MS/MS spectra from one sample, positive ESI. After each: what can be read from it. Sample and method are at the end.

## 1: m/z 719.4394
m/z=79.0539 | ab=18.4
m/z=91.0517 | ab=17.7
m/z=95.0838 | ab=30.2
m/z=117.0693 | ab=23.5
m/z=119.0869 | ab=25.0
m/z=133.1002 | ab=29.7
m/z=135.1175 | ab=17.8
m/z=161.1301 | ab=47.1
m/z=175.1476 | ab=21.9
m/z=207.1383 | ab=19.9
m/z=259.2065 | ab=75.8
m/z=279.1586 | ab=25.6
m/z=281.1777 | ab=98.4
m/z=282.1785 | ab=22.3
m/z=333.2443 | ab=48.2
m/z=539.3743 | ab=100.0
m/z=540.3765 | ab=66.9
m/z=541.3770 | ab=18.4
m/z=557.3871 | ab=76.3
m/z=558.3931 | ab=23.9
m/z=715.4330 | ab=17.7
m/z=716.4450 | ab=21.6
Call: Best ion formula, uncertain: C40H63O11+. This scan alone may not settle the call. Observed at 7.6 min.

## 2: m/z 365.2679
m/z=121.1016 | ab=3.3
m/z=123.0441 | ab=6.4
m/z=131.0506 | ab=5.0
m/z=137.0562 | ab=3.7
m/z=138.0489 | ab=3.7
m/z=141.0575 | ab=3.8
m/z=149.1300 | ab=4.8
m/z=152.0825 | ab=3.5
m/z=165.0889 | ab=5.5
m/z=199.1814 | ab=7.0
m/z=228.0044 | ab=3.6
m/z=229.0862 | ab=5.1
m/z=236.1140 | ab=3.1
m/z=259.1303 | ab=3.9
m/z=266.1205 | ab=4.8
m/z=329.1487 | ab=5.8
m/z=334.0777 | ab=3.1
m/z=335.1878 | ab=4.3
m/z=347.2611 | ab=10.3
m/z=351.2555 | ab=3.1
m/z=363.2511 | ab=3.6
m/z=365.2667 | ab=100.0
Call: Best ion formula, uncertain: C22H37O4+. This scan alone may not settle the call. Observed at 7.4 min.

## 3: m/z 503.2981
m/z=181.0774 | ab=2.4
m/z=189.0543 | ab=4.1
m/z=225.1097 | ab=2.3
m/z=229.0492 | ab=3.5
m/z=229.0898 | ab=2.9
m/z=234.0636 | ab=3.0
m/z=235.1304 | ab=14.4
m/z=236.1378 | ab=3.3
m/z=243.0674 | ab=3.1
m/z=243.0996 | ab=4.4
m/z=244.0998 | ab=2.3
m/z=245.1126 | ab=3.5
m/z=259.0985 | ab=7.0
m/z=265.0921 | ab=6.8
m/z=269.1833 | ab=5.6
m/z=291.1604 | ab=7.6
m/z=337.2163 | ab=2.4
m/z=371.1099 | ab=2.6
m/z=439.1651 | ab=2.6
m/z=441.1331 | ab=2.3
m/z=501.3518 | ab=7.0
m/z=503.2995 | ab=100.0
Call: Formula: undetermined. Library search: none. Observed at 7.7 min.

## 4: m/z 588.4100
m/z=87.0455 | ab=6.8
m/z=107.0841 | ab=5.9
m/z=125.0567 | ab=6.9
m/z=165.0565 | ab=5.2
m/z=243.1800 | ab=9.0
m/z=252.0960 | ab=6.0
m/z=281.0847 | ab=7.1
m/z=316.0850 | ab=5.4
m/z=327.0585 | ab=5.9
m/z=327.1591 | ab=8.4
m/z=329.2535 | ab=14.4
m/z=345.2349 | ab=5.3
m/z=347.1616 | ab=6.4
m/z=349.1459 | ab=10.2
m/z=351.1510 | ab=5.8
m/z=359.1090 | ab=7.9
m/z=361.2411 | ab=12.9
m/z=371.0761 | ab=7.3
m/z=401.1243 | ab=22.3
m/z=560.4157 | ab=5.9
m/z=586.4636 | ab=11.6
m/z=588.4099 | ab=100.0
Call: Composition C30H55N5NaO5+; not identified further. Another ion of the same compound would help confirm this. Observed at 7.5 min.

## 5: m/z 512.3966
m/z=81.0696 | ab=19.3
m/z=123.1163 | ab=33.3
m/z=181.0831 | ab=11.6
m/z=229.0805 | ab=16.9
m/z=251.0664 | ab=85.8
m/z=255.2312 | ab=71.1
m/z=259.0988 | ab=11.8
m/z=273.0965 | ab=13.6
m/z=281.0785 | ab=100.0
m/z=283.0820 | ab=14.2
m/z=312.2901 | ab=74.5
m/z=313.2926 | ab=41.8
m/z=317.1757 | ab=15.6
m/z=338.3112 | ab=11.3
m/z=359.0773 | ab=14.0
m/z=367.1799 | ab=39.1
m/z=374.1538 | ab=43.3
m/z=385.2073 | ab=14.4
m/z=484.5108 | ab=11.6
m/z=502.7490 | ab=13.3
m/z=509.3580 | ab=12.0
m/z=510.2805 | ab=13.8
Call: By mass alone: 123.1163 C9H15+, 81.0696 C6H9+. Formula: undetermined. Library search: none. Observed at 7.5 min.

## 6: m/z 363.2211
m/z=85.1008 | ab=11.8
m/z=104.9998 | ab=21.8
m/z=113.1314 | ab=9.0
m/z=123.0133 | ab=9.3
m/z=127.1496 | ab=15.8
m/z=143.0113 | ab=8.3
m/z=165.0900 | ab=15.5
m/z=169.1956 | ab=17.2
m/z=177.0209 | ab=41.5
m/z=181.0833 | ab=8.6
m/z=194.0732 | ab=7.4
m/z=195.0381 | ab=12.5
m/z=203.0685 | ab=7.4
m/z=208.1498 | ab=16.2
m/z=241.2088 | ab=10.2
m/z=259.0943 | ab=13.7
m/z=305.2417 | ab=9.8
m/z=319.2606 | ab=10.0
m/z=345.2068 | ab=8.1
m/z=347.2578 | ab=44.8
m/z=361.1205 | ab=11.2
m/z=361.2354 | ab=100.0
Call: Best ion formula, uncertain: C18H35O5S+. This scan alone may not settle the call. Observed at 7.5 min.

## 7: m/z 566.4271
m/z=86.0963 | ab=35.3 | assignment=C5H12N+
m/z=154.1576 | ab=15.6
m/z=171.1891 | ab=4.2
m/z=199.1795 | ab=84.2 | assignment=C11H23N2O+
m/z=200.1832 | ab=11.0
m/z=227.1742 | ab=99.5
m/z=228.1795 | ab=12.7
m/z=267.2422 | ab=5.6 | assignment=C16H31N2O+
m/z=286.0692 | ab=5.7
m/z=295.2370 | ab=6.8 | assignment=C17H31N2O2+
m/z=296.2366 | ab=6.8 | assignment=C21H30N+
m/z=313.0762 | ab=4.2
m/z=340.2587 | ab=61.2 | assignment=C18H34N3O3+
m/z=341.2611 | ab=17.1
m/z=368.2541 | ab=4.9 | assignment=C19H34N3O4+
m/z=408.3282 | ab=6.1 | assignment=C28H42NO+
m/z=425.3467 | ab=13.0 | assignment=C23H45N4O3+
m/z=453.3435 | ab=96.3 | assignment=C24H45N4O4+
m/z=454.3459 | ab=19.1
m/z=538.4331 | ab=23.0 | assignment=C29H56N5O4+ (loss of CO)
m/z=539.4388 | ab=11.4
m/z=566.4253 | ab=100.0 | assignment=C30H56N5O5+ precursor
Call: Tentatively Viscumamide, CCC(C)C1NC(=O)C(CC(C)C)NC(=O)C(C(C)CC)NC(=O)C(CC(C)C)NC(=O)C(CC(C)C)NC1=O or a related isomer (C30H55N5O5, [M+H]+). Estimated probability 0.51. Observed at 7.4 min.
Candidates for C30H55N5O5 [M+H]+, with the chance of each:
  CC(C)CC1NC(=O)C(CC(C)C)NC(=O)C(CC(C)C)NC(=O)C(CC(C)C)NC(=O)C(CC(C)C)NC1=O, p=19%
  Viscumamide, CCC(C)C1NC(=O)C(CC(C)C)NC(=O)C(C(C)CC)NC(=O)C(CC(C)C)NC(=O)C(CC(C)C)NC1=O, p=13%
  Clavatustide C, CCC(C)C1NC(=O)C(CC(C)C)NC(=O)C(CC(C)C)NC(=O)C(CC(C)C)NC(=O)C(C(C)CC)NC1=O, p=7%
  Cyclo-(L-Ile-Leu-Leu-Leu-Leu), CCC(C)C1NC(=O)C(CC(C)C)NC(=O)C(CC(C)C)NC(=O)C(CC(C)C)NC(=O)C(CC(C)C)NC1=O, p=7%
  not listed, p=54%

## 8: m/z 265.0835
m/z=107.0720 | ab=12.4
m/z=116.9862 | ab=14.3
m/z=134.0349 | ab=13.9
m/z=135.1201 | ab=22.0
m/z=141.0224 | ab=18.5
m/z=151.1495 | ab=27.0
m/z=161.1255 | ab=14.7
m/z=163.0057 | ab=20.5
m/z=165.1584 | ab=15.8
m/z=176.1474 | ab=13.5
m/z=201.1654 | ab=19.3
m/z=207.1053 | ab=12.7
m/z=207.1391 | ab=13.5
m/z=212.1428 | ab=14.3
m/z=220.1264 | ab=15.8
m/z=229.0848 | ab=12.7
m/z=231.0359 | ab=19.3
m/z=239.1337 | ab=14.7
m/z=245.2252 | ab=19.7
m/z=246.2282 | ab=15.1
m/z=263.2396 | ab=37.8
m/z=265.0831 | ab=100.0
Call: Composition C15H14NaO3+; not identified further. Another ion of the same compound would help confirm this. Much of the strong signal is not assigned to this ion. Observed at 7.4 min.

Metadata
Organism or sample type: Citrus sinensis
Mass spectrometer: maXis 4G
Preparation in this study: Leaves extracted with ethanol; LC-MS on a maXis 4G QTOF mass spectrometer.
Method: maXis 4G LC-MS
Material: leaf
Extract: ethanol
Title: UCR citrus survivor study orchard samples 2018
